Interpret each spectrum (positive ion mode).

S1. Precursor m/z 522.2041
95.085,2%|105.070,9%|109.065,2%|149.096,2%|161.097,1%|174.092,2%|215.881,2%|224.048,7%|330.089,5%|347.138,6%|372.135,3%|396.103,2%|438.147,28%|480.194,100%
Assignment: Neutral losses: C2H2O to 480.194. Fragments with one fitting formula: 105.070 C8H9+. RT = 393 s

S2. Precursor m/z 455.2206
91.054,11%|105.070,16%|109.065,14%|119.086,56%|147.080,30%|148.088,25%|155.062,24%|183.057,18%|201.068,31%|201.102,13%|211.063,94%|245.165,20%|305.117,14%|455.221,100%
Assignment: Tentative composition C25H32ClN4O2+. RT = 370 s.
Fragment ions: 91.054 C7H7+; 105.070 C8H9+; 109.065 C7H9O+; 119.086 C9H11+; 147.080 C10H11O+; 148.088 C7H15ClN+; 155.062 C9H12Cl+; 183.057 C10H12ClO+; 201.068 C10H14ClO2+; 201.102 C12H13N2O+; 211.063 C10H12ClN2O+; 245.165 C15H21N2O+; 305.117 C15H18ClN4O+; 455.221 C25H32ClN4O2+ precursor

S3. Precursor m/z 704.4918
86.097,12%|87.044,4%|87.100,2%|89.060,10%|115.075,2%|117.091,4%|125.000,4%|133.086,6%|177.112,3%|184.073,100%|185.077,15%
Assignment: Fragments with one fitting formula: 133.086 C6H13O3+, 89.060 C4H9O2+, 86.097 C5H12N+. RT = 361 s

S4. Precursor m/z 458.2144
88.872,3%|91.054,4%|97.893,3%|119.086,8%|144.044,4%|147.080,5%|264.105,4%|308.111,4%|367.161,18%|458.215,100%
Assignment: Fragments with one fitting formula: 119.086 C9H11+, 91.054 C7H7+. Often a marker: 91.054 (benzyl or tropylium); isomers are possible. Formula candidates: C23H33NNaO7+ 0.36. RT = 384 s

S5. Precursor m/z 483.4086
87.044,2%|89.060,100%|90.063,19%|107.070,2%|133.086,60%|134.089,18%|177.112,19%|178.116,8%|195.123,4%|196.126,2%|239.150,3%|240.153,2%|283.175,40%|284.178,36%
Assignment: C25H56NO7+; most likely C25H52O7 as [M+NH4]+. No structure assigned. Likely class: Organooxygen compounds. The selected precursor is its M+1 isotope peak. RT = 360 s

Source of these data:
Species: Homo sapiens
MS platform: Q Exactive
Run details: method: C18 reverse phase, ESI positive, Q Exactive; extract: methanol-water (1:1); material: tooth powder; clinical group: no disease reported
Data set: phase2 1000 teeth
